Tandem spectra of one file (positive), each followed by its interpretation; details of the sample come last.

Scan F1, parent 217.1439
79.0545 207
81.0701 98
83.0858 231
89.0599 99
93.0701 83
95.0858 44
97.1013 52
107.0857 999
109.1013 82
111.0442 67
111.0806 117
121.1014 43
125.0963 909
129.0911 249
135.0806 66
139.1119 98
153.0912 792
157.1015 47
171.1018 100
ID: Tentatively 10-Methoxy-10-oxodecanoic acid, COC(=O)CCCCCCCCC(=O)O or a related isomer (C11H20O4, [M+H]+). Estimated probability 0.54. Retention 396 s.
Peak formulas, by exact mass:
  79.0545: C6H7+ loss of C5H14O4
  81.0701: C6H9+ loss of C5H12O4
  83.0858: C6H11+ loss of C5H10O4
  89.0599: C4H9O2+ loss of C7H12O2
  93.0701: C7H9+ loss of C4H12O4
  95.0858: C7H11+ loss of C4H10O4
  97.1013: C7H13+ loss of C4H8O4
  107.0857: C8H11+ loss of C3H10O4
  109.1013: C8H13+ loss of C3H8O4
  111.0442: C6H7O2+ loss of C5H14O2
  111.0806: C7H11O+ loss of C4H10O3
  121.1014: C9H13+ loss of C2H8O4
  125.0963: C8H13O+ loss of C3H8O3
  129.0911: C7H13O2+ loss of C4H8O2
  135.0806: C9H11O+ loss of C2H10O3
  139.1119: C9H15O+ loss of C2H6O3
  153.0912: C9H13O2+ loss of C2H8O2
  171.1018: C9H15O3+ loss of C2H6O

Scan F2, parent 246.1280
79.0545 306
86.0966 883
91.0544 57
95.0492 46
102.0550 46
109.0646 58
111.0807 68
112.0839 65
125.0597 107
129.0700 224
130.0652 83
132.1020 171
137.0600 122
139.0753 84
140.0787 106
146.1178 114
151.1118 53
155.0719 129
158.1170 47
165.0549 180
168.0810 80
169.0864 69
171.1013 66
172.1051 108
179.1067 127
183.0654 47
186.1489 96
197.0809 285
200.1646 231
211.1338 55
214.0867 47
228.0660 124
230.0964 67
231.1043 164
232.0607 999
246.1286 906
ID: By mass alone: 151.1118 C10H15O+, 146.1178 C7H16NO2+, 132.1020 C6H14NO2+, 125.0597 C7H9O2+, 111.0807 C7H11O+, 109.0646 C7H9O+, 86.0966 C5H12N+, 79.0545 C6H7+. Commonly read as 86.0966 (leucine or isoleucine immonium), though other structures fit. Retention 406 s.

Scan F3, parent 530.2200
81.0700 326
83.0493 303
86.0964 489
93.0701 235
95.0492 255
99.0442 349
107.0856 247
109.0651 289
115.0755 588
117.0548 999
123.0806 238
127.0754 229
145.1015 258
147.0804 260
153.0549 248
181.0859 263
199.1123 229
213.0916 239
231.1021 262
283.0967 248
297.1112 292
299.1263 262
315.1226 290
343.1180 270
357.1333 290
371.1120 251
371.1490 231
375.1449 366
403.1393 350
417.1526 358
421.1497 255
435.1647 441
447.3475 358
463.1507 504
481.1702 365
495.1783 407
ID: By mass alone: 153.0549 C8H9O3+, 145.1015 C11H13+, 127.0754 C7H11O2+, 123.0806 C8H11O+, 117.0548 C5H9O3+, 115.0755 C6H11O2+, 109.0651 C7H9O+, 107.0856 C8H11+, 99.0442 C5H7O2+, 95.0492 C6H7O+, 93.0701 C7H9+, 86.0964 C5H12N+, 83.0493 C5H7O+, 81.0700 C6H9+. Commonly read as 86.0964 (leucine or isoleucine immonium), though other structures fit. Retention 408 s.

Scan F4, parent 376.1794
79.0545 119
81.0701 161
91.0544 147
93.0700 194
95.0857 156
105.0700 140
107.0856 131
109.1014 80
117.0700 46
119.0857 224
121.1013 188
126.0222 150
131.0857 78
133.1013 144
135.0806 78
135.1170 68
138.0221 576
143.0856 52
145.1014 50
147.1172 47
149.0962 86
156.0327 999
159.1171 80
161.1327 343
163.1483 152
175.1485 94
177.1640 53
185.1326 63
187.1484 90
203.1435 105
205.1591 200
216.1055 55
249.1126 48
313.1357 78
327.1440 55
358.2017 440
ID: By mass alone: 163.1483 C12H19+, 161.1327 C12H17+, 159.1171 C12H15+, 149.0962 C10H13O+, 145.1014 C11H13+, 143.0856 C11H11+, 135.1170 C10H15+, 135.0806 C9H11O+, 133.1013 C10H13+, 131.0857 C10H11+, 121.1013 C9H13+, 119.0857 C9H11+, 109.1014 C8H13+, 107.0856 C8H11+, 105.0700 C8H9+, 95.0857 C7H11+, 93.0700 C7H9+, 91.0544 C7H7+, 81.0701 C6H9+, 79.0545 C6H7+. Retention 421 s.

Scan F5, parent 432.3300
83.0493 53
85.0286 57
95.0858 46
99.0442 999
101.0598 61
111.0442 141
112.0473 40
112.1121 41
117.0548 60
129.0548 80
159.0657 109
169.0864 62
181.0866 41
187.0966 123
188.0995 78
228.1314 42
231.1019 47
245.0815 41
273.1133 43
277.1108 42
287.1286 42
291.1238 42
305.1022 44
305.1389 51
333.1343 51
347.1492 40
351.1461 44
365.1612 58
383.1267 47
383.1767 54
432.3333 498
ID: By mass alone: 169.0864 C9H13O3+, 159.0657 C7H11O4+, 129.0548 C6H9O3+, 117.0548 C5H9O3+, 111.0442 C6H7O2+, 101.0598 C5H9O2+, 99.0442 C5H7O2+, 85.0286 C4H5O2+, 83.0493 C5H7O+. Retention 439 s.

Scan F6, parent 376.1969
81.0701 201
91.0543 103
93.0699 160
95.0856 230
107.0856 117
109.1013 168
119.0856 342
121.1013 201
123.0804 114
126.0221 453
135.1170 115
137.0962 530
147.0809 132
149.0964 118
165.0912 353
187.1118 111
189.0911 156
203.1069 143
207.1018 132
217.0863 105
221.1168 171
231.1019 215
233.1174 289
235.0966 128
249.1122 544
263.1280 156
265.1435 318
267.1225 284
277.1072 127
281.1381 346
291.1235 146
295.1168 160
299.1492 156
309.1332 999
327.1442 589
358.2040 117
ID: Ion formula probably C17H30NO8+. This ion alone may not settle the call. Estimated probability 0.86. Retention 439 s.
Peak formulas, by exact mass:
  81.0701: C6H9+
  91.0543: C7H7+
  93.0699: C7H9+
  95.0856: C7H11+
  107.0856: C8H11+
  109.1013: C8H13+
  119.0856: C9H11+
  121.1013: C9H13+
  123.0804: C8H11O+
  135.1170: C10H15+
  137.0962: C9H13O+
  147.0809: C10H11O+
  149.0964: C10H13O+
  165.0912: C10H13O2+
  187.1118: C13H15O+ loss of C4H15NO7
  189.0911: C12H13O2+ loss of C5H17NO6
  203.1069: C13H15O2+ loss of C4H15NO6
  231.1019: C14H15O3+ loss of C3H15NO5
  233.1174: C14H17O3+ loss of C3H13NO5
  249.1122: C14H17O4+ loss of C3H13NO4
  263.1280: C15H19O4+ loss of C2H11NO4
  265.1435: C15H21O4+ loss of C2H9NO4
  267.1225: C14H19O5+ loss of C3H11NO3
  277.1072: C15H17O5+ loss of C2H13NO3
  281.1381: C15H21O5+ loss of C2H9NO3
  291.1235: C16H19O5+ loss of CH11NO3
  299.1492: C15H23O6+ loss of C2H7NO2
  309.1332: C16H21O6+ loss of CH9NO2
  327.1442: C16H23O7+ loss of CH7NO

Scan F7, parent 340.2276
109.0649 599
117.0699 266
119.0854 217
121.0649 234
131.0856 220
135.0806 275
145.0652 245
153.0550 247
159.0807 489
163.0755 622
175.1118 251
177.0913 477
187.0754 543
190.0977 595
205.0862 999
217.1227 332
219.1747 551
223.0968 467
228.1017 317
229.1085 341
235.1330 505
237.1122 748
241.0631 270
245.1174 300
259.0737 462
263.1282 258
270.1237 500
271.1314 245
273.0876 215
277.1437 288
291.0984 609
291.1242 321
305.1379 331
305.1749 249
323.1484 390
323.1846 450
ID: By mass alone: 135.0806 C9H11O+, 131.0856 C10H11+, 121.0649 C8H9O+, 119.0854 C9H11+, 117.0699 C9H9+, 109.0649 C7H9O+. Retention 442 s.

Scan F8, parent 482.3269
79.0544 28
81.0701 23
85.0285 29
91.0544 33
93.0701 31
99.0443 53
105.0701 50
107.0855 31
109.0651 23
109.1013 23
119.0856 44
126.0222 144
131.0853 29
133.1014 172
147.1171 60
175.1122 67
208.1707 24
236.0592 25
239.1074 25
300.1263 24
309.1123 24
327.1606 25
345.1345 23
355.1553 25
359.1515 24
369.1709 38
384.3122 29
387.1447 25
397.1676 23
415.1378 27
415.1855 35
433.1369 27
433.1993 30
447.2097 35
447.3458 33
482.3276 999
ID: By mass alone: 147.1171 C11H15+, 133.1014 C10H13+, 131.0853 C10H11+, 119.0856 C9H11+, 109.1013 C8H13+, 109.0651 C7H9O+, 107.0855 C8H11+, 105.0701 C8H9+, 99.0443 C5H7O2+, 93.0701 C7H9+, 91.0544 C7H7+, 85.0285 C4H5O2+, 81.0701 C6H9+, 79.0544 C6H7+. Commonly read as 91.0544 (benzyl or tropylium), though other structures fit. Retention 447 s.

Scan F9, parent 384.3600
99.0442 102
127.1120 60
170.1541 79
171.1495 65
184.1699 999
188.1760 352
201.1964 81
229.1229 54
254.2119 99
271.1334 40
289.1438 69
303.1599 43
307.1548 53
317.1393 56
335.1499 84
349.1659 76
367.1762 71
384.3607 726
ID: By mass alone: 171.1495 C9H19N2O+, 170.1541 C10H20NO+, 127.1120 C8H15O+, 99.0442 C5H7O2+. Retention 449 s.

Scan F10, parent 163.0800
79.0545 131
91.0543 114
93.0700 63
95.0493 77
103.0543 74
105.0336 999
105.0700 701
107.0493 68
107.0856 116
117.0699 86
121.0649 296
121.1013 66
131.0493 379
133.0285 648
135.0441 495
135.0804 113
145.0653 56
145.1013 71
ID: Not annotated. Retention 454 s.

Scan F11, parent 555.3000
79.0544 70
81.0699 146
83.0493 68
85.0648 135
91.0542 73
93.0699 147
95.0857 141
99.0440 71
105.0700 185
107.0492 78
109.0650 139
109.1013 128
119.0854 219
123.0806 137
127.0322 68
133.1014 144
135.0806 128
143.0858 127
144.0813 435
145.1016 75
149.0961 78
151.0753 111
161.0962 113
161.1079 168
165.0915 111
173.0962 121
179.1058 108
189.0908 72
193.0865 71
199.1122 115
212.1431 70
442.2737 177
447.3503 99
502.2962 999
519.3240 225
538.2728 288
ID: Mass differences fit NH3 to 538.2728, HCl to 519.3240. By mass alone: 165.0915 C10H13O2+, 161.1079 C10H13N2+, 149.0961 C10H13O+, 145.1016 C11H13+, 144.0813 C10H10N+, 143.0858 C11H11+, 135.0806 C9H11O+, 133.1014 C10H13+, 123.0806 C8H11O+, 119.0854 C9H11+, 109.1013 C8H13+, 109.0650 C7H9O+, 107.0492 C7H7O+, 105.0700 C8H9+, 99.0440 C5H7O2+, 95.0857 C7H11+, 93.0699 C7H9+, 91.0542 C7H7+, 85.0648 C5H9O+, 83.0493 C5H7O+, 81.0699 C6H9+, 79.0544 C6H7+. Formula candidates: C30H43N4O4S+ 0.25. Retention 462 s.

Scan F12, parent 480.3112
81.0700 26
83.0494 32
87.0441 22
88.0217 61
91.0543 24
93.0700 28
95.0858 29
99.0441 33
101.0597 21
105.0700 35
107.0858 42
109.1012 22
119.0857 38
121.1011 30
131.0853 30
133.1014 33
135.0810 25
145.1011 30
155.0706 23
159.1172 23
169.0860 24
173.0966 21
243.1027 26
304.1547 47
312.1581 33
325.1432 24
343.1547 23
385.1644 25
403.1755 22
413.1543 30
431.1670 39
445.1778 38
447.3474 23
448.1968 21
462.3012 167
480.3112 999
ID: Ion formula probably C30H42NO4+. Estimated probability 0.80. Retention 463 s.
Peak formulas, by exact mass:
  81.0700: C6H9+
  83.0494: C5H7O+
  87.0441: C4H7O2+
  91.0543: C7H7+
  93.0700: C7H9+
  95.0858: C7H11+
  99.0441: C5H7O2+
  101.0597: C5H9O2+
  105.0700: C8H9+
  107.0858: C8H11+
  109.1012: C8H13+
  119.0857: C9H11+
  121.1011: C9H13+
  131.0853: C10H11+
  133.1014: C10H13+
  135.0810: C9H11O+
  145.1011: C11H13+
  155.0706: C8H11O3+
  159.1172: C12H15+
  169.0860: C9H13O3+
  173.0966: C12H13O+
  243.1027: C15H15O3+
  304.1547: C17H22NO4+ loss of C13H20
  325.1432: C20H21O4+ loss of C10H21N
  462.3012: C30H40NO3+ loss of H2O
  480.3112: C30H42NO4+ precursor

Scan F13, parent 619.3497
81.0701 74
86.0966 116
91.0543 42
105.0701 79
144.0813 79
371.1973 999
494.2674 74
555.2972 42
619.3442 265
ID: By mass alone: 144.0813 C10H10N+, 105.0701 C8H9+, 86.0966 C5H12N+, 81.0701 C6H9+. Formula candidates: C35H47N4O6+ 0.12. Retention 465 s.

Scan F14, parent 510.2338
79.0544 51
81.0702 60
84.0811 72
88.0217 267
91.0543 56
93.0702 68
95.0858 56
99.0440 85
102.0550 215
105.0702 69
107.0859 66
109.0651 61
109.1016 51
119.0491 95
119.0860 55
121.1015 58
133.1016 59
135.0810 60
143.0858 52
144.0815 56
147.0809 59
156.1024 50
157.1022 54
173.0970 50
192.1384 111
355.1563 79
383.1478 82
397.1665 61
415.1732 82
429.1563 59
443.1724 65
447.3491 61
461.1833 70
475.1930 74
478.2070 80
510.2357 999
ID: Mass differences fit CH4O to 478.2070. By mass alone: 156.1024 C8H14NO2+, 144.0815 C10H10N+, 143.0858 C11H11+, 135.0810 C9H11O+, 133.1016 C10H13+, 121.1015 C9H13+, 119.0860 C9H11+, 109.1016 C8H13+, 109.0651 C7H9O+, 107.0859 C8H11+, 105.0702 C8H9+, 102.0550 C4H8NO2+, 99.0440 C5H7O2+, 95.0858 C7H11+, 93.0702 C7H9+, 91.0543 C7H7+, 84.0811 C5H10N+, 81.0702 C6H9+, 79.0544 C6H7+. Commonly read as 91.0543 (benzyl or tropylium), 84.0811 (lysine or pipecolate immonium), though other structures fit. Retention 466 s.

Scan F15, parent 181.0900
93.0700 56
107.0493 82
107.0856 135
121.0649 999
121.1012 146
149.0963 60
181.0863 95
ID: No annotation. Retention 466 s.

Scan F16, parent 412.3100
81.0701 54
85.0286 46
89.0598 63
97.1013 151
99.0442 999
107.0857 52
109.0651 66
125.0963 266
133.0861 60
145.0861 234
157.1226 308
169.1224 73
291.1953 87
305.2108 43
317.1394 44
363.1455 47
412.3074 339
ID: By mass alone: 169.1224 C10H17O2+, 157.1226 C9H17O2+, 145.0861 C7H13O3+, 133.0861 C6H13O3+, 125.0963 C8H13O+, 109.0651 C7H9O+, 107.0857 C8H11+, 99.0442 C5H7O2+, 97.1013 C7H13+, 89.0598 C4H9O2+, 81.0701 C6H9+. Retention 468 s.

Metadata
Source given for the study: environmental samples
Instrument: Q Exactive
Study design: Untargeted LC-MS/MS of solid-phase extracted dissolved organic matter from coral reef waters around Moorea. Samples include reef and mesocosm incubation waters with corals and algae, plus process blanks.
Setting: coral reef, Moorea
Extract: solid-phase extraction (PPL)
Material: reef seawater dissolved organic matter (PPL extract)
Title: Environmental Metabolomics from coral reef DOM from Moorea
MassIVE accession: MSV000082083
